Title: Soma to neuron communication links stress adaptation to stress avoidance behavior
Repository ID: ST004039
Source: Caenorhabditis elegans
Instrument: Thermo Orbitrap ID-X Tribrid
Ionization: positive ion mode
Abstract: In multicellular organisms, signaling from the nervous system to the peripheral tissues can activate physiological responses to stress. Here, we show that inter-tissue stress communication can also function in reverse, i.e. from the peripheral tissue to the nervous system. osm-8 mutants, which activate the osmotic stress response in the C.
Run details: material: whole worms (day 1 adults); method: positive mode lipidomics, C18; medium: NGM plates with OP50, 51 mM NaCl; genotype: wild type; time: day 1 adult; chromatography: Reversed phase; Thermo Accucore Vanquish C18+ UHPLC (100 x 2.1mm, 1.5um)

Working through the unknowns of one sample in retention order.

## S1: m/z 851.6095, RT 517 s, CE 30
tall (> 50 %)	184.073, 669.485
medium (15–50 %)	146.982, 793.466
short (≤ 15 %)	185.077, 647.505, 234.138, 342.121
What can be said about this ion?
Ion formula probably C44H88N2O11P+. This ion alone may not settle the call.

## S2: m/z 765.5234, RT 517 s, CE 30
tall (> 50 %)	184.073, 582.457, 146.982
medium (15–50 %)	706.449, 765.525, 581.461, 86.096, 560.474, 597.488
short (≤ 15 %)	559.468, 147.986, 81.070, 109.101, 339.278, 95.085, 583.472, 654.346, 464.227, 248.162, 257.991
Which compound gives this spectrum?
Neutral losses: C3H9N to 706.449. Ion formula probably C41H76NNaO8P+. What was isolated is the M+1 isotope of that ion.

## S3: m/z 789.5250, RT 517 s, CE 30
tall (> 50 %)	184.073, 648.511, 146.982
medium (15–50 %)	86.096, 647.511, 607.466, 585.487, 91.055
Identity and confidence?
Ion formula probably C45H75NO8P+. Likely class: Glycerophospholipids. What was isolated is the M+1 isotope of that ion.

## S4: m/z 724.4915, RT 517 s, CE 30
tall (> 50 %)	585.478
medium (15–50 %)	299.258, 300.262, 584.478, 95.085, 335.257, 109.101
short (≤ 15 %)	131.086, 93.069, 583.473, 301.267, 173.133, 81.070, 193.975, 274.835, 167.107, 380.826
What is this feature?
Ion formula probably C40H71NO8P+.

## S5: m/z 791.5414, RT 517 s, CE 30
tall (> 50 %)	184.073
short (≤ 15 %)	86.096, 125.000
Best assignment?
Tentatively CCC=CCC=CCC=CCCCCCCCC(=O)OC(COC(=O)CCCC=CCC=CCC=CCC=CCCCCC)COP(=O)(O)OCCN(C)C or a related isomer (C45H76NO8P, [M+H]+). What was isolated is the M+1 isotope of that ion.

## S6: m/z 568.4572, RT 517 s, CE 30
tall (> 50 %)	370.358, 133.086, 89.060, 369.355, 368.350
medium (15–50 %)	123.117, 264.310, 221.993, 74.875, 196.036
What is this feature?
Ion formula probably C33H62NO6+.

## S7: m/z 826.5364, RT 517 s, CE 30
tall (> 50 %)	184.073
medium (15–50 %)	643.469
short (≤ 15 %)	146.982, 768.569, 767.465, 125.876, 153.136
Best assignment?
[M+H]+ of PC 40:10, C48H76NO8P. This scan alone may not settle the call.

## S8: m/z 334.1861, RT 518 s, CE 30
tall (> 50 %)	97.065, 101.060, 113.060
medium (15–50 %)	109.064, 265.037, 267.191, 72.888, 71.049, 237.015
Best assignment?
Ion formula probably C15H28NO7+. This scan alone may not settle the call.

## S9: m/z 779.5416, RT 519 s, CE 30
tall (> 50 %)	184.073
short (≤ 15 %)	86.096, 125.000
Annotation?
Ion formula probably C44H77NO8P+.

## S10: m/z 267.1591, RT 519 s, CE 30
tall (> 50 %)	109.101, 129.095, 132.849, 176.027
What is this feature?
Ion formula probably C15H23O4+. Some main peaks are unassigned, so the spectrum may be mixed.

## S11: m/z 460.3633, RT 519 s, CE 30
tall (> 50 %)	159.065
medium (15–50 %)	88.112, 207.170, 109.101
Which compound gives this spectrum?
Ion formula probably C25H50NO6+. The spectrum may be mixed.

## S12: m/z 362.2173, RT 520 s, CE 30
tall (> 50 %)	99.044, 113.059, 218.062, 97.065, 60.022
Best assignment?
Ion formula probably C17H32NO7+. This scan alone may not settle the call.

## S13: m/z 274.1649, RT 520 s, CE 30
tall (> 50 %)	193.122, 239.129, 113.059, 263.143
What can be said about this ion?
Ion formula probably C13H24NO5+. This scan alone may not settle the call.

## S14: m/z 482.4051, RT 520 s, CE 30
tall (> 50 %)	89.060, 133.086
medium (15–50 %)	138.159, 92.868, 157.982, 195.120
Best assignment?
Ion C25H56NO7+, likely [M+NH4]+ of C25H52O7; structure open. This scan alone may not settle the call.
Possible structures for C25H52O7 [M+NH4]+ (probability): CCCCCCCCCCCCCOCCOCCOCCOCCOCCOCCO (22%); CCCCCCCCCCCC(C)OCCOCCOCCOCCOCCOCCO (in silico) (6%); none of these (72%)

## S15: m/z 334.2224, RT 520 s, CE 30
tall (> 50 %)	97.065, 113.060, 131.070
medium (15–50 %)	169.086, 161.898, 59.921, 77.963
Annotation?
Ion formula probably C16H32NO6+. This scan alone may not settle the call. The spectrum may be mixed.

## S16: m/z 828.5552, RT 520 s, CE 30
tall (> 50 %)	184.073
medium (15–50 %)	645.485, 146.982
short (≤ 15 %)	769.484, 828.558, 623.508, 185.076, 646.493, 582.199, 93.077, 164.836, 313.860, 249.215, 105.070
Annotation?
Likely the lipid PC 40:9 (C48H78NO8P, [M+H]+). This scan alone may not settle the call.
